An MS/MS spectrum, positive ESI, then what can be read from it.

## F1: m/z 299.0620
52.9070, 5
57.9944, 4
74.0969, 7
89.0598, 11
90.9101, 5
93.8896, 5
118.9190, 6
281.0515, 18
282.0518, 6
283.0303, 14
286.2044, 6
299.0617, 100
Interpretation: Ion formula probably C12H16N2O3PS+. A better scan would help confirm this. It comes off at 3.9 min.

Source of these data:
Mass spectrometer: Q Exactive
Method: solvent blank
Run type: blank
